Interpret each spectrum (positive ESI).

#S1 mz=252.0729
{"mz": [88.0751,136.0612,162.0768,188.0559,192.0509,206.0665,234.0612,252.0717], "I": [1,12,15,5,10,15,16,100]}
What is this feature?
Tentatively 2-(9H-purin-6-ylamino)butanedioic acid, O=C(O)CC(Nc1ncnc2[nH]cnc12)C(=O)O (C9H9N5O4, [M+H]+). Likely class: Carboxylic acids and derivatives. Estimated probability 0.70. RT 50 s.
Peak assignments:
  m/z 252.0717 precursor
  m/z 234.0612 C9H8N5O3+ loss of H2O
  m/z 206.0665 C8H8N5O2+ loss of CH2O2
  m/z 192.0509 C7H6N5O2+ loss of C2H4O2
  m/z 188.0559 C8H6N5O+ loss of CH2O2 + H2O
  m/z 162.0768 C7H8N5+ loss of C2H2O4
  m/z 136.0612 C5H6N5+
Structure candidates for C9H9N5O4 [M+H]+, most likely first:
  0.70 2-(9H-purin-6-ylamino)butanedioic acid, O=C(O)CC(Nc1ncnc2[nH]cnc12)C(=O)O
  0.30 other

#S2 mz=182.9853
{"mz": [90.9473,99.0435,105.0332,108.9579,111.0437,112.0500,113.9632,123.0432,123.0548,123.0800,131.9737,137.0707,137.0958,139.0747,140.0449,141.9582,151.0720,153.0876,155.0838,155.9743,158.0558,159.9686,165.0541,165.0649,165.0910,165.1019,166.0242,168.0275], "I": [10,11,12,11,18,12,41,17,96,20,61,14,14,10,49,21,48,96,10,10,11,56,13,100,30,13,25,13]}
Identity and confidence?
Likely iron adduct ion: FeC5H7N2O2+. A better scan would help confirm this. Estimated probability 0.89. RT 54 s.

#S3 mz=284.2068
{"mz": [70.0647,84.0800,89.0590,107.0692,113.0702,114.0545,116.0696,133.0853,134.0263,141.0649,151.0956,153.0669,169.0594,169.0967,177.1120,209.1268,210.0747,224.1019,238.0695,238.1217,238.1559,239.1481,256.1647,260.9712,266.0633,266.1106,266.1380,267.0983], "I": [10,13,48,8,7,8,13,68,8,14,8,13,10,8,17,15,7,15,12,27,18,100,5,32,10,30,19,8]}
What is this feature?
C12H30NO6+; most likely C12H26O6 as [M+NH4]+. No structure assigned. Likely class: Organooxygen compounds. A better scan would help confirm this. Estimated probability 0.86. RT 56 s.
Peak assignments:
  m/z 239.1481 C10H23O6+ loss of C2H7N
  m/z 151.0956 C6H15O4+
  m/z 133.0853 C6H13O3+
  m/z 107.0692 C4H11O3+
  m/z 89.0590 C4H9O2+
Structure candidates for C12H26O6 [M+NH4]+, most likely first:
  0.49 3,6,9,12,15-Pentaoxaheptadecan-1-ol, CCOCCOCCOCCOCCOCCO
  0.51 other

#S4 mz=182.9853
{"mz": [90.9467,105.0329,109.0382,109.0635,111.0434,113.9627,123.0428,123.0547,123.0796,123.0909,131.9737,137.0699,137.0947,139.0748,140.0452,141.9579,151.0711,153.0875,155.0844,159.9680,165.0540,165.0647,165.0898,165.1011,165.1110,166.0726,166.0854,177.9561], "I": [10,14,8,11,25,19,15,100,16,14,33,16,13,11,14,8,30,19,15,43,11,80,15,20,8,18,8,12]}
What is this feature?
Likely iron adduct ion: FeC5H7N2O2+. A better scan would help confirm this. Estimated probability 0.89. RT 56 s.

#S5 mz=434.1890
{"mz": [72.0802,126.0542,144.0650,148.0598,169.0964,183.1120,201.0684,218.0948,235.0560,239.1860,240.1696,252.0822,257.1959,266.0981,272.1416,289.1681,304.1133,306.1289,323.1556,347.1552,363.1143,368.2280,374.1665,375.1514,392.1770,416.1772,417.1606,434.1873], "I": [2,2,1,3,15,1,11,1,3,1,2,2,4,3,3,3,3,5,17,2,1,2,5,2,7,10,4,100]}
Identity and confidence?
C17H32N5O4S2+; most likely C17H31N5O4S2 as [M+H]+. No structure assigned. A better scan would help confirm this. Estimated probability 0.81. RT 58 s.
Peak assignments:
  m/z 434.1873 precursor
  m/z 417.1606 C17H29N4O4S2+ loss of NH3
  m/z 416.1772 C17H30N5O3S2+ loss of H2O
  m/z 392.1770 C15H30N5O3S2+ loss of C2H2O
  m/z 374.1665 C15H28N5O2S2+ loss of C2H4O2
  m/z 368.2280 C17H30N5O4+ loss of H2S2
  m/z 363.1143 C13H23N4O4S2+ loss of C4H9N
  m/z 347.1552 C14H27N4O2S2+ loss of C3H5NO2
  m/z 323.1556 C12H27N4O2S2+
  m/z 306.1289 C12H24N3O2S2+
  m/z 304.1133 C12H22N3O2S2+
  m/z 289.1681 C12H25N4O2S+
  m/z 272.1416 C12H22N3O2S+
  m/z 266.0981 C9H20N3O2S2+
  m/z 257.1959 C12H25N4O2+
  m/z 240.1696 C12H22N3O2+
  m/z 239.1860 C12H23N4O+
  m/z 183.1120 C9H15N2O2+
  m/z 169.0964 C8H13N2O2+
  m/z 148.0598 C5H10NO4+
  m/z 144.0650 C6H10NO3+
  m/z 126.0542 C6H8NO2+
  m/z 72.0802 C4H10N+

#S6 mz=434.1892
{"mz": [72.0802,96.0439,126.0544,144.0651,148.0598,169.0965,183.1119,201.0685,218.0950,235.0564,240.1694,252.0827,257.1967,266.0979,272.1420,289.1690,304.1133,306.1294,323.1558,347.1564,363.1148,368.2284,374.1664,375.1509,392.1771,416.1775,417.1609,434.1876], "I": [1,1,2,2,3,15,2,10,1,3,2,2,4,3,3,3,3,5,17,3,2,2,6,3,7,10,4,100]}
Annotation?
C17H32N5O4S2+; most likely C17H31N5O4S2 as [M+H]+. No structure assigned. A better scan would help confirm this. Estimated probability 0.81. RT 59 s.
Peak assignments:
  m/z 434.1876 precursor
  m/z 417.1609 C17H29N4O4S2+ loss of NH3
  m/z 392.1771 C15H30N5O3S2+ loss of C2H2O
  m/z 374.1664 C15H28N5O2S2+ loss of C2H4O2
  m/z 323.1558 C12H27N4O2S2+
  m/z 306.1294 C12H24N3O2S2+
  m/z 304.1133 C12H22N3O2S2+
  m/z 272.1420 C12H22N3O2S+
  m/z 266.0979 C9H20N3O2S2+
  m/z 257.1967 C12H25N4O2+
  m/z 240.1694 C12H22N3O2+
  m/z 183.1119 C9H15N2O2+
  m/z 169.0965 C8H13N2O2+
  m/z 148.0598 C5H10NO4+
  m/z 144.0651 C6H10NO3+
  m/z 126.0544 C6H8NO2+
  m/z 96.0439 C5H6NO+
  m/z 72.0802 C4H10N+

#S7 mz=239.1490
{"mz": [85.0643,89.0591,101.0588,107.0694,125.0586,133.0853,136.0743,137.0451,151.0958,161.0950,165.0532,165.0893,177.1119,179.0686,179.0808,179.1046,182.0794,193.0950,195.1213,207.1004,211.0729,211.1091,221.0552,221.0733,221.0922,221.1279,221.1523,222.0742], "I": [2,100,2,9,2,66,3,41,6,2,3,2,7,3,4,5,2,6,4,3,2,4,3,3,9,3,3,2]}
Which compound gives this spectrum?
[M+H]+ of C10H22O6; a weak lead is pentaethylene glycol, OCCOCCOCCOCCOCCO or something close to it. A better scan would help confirm this. Estimated probability 0.54. RT 62 s.
Peak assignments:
  m/z 195.1213 C8H19O5+ loss of C2H4O
  m/z 177.1119 C8H17O4+ loss of C2H6O2
  m/z 151.0958 C6H15O4+ loss of C4H8O2
  m/z 133.0853 C6H13O3+
  m/z 107.0694 C4H11O3+
  m/z 89.0591 C4H9O2+
Structure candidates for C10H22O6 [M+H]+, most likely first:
  0.39 pentaethylene glycol, OCCOCCOCCOCCOCCO
  0.61 other

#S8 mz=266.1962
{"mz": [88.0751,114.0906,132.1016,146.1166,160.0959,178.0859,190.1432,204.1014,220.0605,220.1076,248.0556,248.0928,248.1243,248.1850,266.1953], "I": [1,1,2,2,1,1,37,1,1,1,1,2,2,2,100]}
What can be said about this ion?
Ion formula probably C12H28NO5+. This ion alone may not settle the call. Estimated probability 0.80. RT 63 s.
Peak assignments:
  m/z 266.1953 precursor
  m/z 248.1850 C12H26NO4+ loss of H2O
  m/z 190.1432 C9H20NO3+ loss of C3H8O2
  m/z 146.1166 C7H16NO2+
  m/z 132.1016 C6H14NO2+

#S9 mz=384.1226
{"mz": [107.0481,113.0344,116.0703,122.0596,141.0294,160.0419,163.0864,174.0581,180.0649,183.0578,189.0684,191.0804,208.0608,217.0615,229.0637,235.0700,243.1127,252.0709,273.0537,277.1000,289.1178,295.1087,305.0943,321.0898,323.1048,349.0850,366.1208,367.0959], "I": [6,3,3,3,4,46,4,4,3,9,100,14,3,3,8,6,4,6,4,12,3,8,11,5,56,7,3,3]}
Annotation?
[M+H]+ of C16H21N3O6S; a weak lead is amoxicilloic acid, CC1(C)SC(C(NC(=O)C(N)c2ccc(O)cc2)C(=O)O)NC1C(=O)O or something close to it. Likely class: Carboxylic acids and derivatives. Estimated probability 0.52. RT 64 s.
Peak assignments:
  m/z 323.1048 C15H19N2O4S+ loss of CH3NO2
  m/z 305.0943 C15H17N2O3S+ loss of CH5NO3
  m/z 295.1087 C14H19N2O3S+ loss of C2H3NO3
  m/z 277.1000 C14H17N2O2S+
  m/z 235.0700 C11H11N2O4+
  m/z 229.0637 C9H13N2O3S+
  m/z 191.0804 C10H11N2O2+
  m/z 183.0578 C8H11N2OS+
  m/z 160.0419 C6H10NO2S+
  m/z 107.0481 C7H7O+
Structure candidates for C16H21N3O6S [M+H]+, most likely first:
  0.52 amoxicilloic acid, CC1(C)SC(C(NC(=O)C(N)c2ccc(O)cc2)C(=O)O)NC1C(=O)O
  0.05 CC(C)(S)C(N=CC(NC(=O)C(N)c1ccc(O)cc1)C(=O)O)C(=O)O
  0.43 other

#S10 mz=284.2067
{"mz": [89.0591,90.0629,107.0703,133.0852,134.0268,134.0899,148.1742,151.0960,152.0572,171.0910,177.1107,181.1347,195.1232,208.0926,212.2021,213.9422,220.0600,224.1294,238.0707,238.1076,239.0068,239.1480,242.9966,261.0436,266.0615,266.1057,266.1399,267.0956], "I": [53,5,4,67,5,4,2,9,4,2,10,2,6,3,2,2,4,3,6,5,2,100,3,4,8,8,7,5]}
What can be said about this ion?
Ion formula probably C12H30NO6+. A better scan would help confirm this. Estimated probability 0.75. RT 67 s.
Peak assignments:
  m/z 239.1480 C10H23O6+ loss of C2H7N
  m/z 151.0960 C6H15O4+
  m/z 133.0852 C6H13O3+
  m/z 89.0591 C4H9O2+

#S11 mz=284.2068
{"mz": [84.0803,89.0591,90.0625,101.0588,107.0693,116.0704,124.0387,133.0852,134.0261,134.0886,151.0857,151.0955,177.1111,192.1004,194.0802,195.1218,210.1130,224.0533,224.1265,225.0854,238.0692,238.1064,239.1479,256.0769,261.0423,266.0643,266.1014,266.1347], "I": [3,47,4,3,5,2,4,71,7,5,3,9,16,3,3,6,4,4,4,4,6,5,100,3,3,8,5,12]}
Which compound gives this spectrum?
C12H30NO6+; most likely C12H26O6 as [M+NH4]+. No structure assigned. Likely class: Organooxygen compounds. Estimated probability 0.89. RT 68 s.
Peak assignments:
  m/z 239.1479 C10H23O6+ loss of C2H7N
  m/z 195.1218 C8H19O5+ loss of C4H11NO
  m/z 151.0955 C6H15O4+
  m/z 133.0852 C6H13O3+
  m/z 107.0693 C4H11O3+
  m/z 89.0591 C4H9O2+
Structure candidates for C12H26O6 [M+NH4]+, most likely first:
  0.50 3,6,9,12,15-Pentaoxaheptadecan-1-ol, CCOCCOCCOCCOCCOCCO
  0.50 other

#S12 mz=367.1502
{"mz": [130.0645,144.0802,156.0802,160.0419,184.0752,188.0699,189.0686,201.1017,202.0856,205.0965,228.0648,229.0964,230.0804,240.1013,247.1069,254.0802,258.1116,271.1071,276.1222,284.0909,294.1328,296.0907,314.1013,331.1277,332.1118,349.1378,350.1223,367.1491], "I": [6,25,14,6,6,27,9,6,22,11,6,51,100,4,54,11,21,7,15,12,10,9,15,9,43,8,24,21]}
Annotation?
[M+H]+ of C17H22N2O7; probably 1-beta-D-Glucopyranosyl-L-tryptophan, NC(Cc1cn(C2OC(CO)C(O)C(O)C2O)c2ccccc12)C(=O)O or a near isomer. Estimated probability 0.74. RT 69 s.
Peak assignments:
  m/z 367.1491 precursor
  m/z 350.1223 C17H20NO7+ loss of NH3
  m/z 349.1378 C17H21N2O6+ loss of H2O
  m/z 332.1118 C17H18NO6+ loss of H2O + NH3
  m/z 331.1277 C17H19N2O5+ loss of 2 H2O
  m/z 314.1013 C17H16NO5+ loss of 2 H2O + NH3
  m/z 296.0907 C17H14NO4+ loss of H9NO3
  m/z 294.1328 C15H20NO5+ loss of C2H3NO2
  m/z 284.0909 C16H14NO4+ loss of CH9NO3
  m/z 276.1222 C15H18NO4+ loss of C2H5NO3
  m/z 271.1071 C15H15N2O3+ loss of C2H8O4
  m/z 258.1116 C15H16NO3+
  m/z 254.0802 C15H12NO3+
  m/z 247.1069 C13H15N2O3+
  m/z 240.1013 C15H14NO2+
  m/z 230.0804 C13H12NO3+
  m/z 229.0964 C13H13N2O2+
  m/z 205.0965 C11H13N2O2+
  m/z 202.0856 C12H12NO2+
  m/z 201.1017 C12H13N2O+
  m/z 189.0686 C15H9+
  m/z 188.0699 C11H10NO2+
  m/z 184.0752 C12H10NO+
  m/z 156.0802 C11H10N+
  m/z 144.0802 C10H10N+
  m/z 130.0645 C9H8N+
Structure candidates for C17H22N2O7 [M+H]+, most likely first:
  0.30 Tryptophan 2-C-mannoside, NC(Cc1c(C2OC(CO)C(O)C(O)C2O)[nH]c2ccccc12)C(=O)O
  0.12 O=C(O)C1Cc2c([nH]c3ccccc23)C(C(O)C(O)C(O)C(O)CO)N1
  0.10 1-beta-D-Glucopyranosyl-L-tryptophan, NC(Cc1cn(C2OC(CO)C(O)C(O)C2O)c2ccccc12)C(=O)O
  0.48 other

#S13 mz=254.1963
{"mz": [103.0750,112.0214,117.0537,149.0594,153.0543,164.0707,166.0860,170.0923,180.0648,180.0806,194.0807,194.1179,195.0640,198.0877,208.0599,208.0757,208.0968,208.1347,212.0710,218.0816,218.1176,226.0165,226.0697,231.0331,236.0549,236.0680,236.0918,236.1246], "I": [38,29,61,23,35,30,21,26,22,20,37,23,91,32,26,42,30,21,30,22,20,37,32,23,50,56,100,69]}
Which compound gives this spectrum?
Ion formula probably C11H28NO5+. This ion alone may not settle the call. RT 71 s.

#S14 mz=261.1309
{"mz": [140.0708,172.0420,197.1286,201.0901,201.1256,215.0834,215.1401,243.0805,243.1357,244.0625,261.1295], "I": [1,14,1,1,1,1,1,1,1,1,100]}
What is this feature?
Ion formula C10H22NaO6+; adduct and structure open. This ion alone may not settle the call. RT 71 s.

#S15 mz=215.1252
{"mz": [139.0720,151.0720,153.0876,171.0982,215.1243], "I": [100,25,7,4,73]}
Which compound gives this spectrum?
[M+H]+ of C7H14N6O2; a weak lead is 2-N,4-N-bis(methoxymethyl)-1,3,5-triazine-2,4,6-triamine, COCNc1nc(N)nc(NCOC)n1 or something close to it. Estimated probability 0.51. RT 75 s.
Structure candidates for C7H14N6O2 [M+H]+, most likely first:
  0.30 2-N,2-N-bis(methoxymethyl)-1,3,5-triazine-2,4,6-triamine, COCN(COC)c1nc(N)nc(N)n1
  0.30 2-N,4-N-bis(methoxymethyl)-1,3,5-triazine-2,4,6-triamine, COCNc1nc(N)nc(NCOC)n1
  0.40 other

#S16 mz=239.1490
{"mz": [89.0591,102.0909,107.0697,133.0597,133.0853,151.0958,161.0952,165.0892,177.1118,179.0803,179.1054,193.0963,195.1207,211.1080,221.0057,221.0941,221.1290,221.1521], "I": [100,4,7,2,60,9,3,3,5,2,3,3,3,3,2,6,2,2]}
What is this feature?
Tentatively pentaethylene glycol, OCCOCCOCCOCCOCCO (C10H22O6, [M+H]+). Likely class: Organooxygen compounds. Estimated probability 0.60. RT 76 s.
Peak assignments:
  m/z 177.1118 C8H17O4+ loss of C2H6O2
  m/z 151.0958 C6H15O4+ loss of C4H8O2
  m/z 133.0853 C6H13O3+
  m/z 107.0697 C4H11O3+
  m/z 89.0591 C4H9O2+
Structure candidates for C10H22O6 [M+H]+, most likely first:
  0.60 pentaethylene glycol, OCCOCCOCCOCCOCCO
  0.40 other

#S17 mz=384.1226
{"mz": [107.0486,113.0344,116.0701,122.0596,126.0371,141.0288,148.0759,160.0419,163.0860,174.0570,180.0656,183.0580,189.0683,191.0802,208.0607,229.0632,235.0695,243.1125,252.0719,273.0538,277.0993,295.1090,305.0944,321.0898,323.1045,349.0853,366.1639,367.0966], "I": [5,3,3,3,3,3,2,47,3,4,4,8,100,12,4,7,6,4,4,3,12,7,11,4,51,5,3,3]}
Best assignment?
[M+H]+ of C16H21N3O6S; a weak lead is amoxicilloic acid, CC1(C)SC(C(NC(=O)C(N)c2ccc(O)cc2)C(=O)O)NC1C(=O)O or something close to it. Likely class: Carboxylic acids and derivatives. Estimated probability 0.52. RT 77 s.
Peak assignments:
  m/z 323.1045 C15H19N2O4S+ loss of CH3NO2
  m/z 305.0944 C15H17N2O3S+ loss of CH5NO3
  m/z 295.1090 C14H19N2O3S+ loss of C2H3NO3
  m/z 277.0993 C14H17N2O2S+
  m/z 235.0695 C11H11N2O4+
  m/z 229.0632 C9H13N2O3S+
  m/z 191.0802 C10H11N2O2+
  m/z 183.0580 C8H11N2OS+
  m/z 160.0419 C6H10NO2S+
  m/z 107.0486 C7H7O+
Structure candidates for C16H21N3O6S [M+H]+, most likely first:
  0.52 amoxicilloic acid, CC1(C)SC(C(NC(=O)C(N)c2ccc(O)cc2)C(=O)O)NC1C(=O)O
  0.05 CC(C)(S)C(N=CC(NC(=O)C(N)c1ccc(O)cc1)C(=O)O)C(=O)O
  0.43 other

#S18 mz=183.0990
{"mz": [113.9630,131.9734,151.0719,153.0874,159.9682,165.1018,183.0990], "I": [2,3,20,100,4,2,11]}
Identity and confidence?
Precursor loses CH2O to 153.0874, CH4O to 151.0719. RT 77 s.

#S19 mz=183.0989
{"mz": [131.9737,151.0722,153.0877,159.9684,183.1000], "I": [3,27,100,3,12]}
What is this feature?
Ion formula probably C6H11N6O+. The call may need more than this one scan. Estimated probability 0.54. RT 78 s.

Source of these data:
Source given for the study: environmental samples
Acquired on: LTQ Orbitrap Elite
Material: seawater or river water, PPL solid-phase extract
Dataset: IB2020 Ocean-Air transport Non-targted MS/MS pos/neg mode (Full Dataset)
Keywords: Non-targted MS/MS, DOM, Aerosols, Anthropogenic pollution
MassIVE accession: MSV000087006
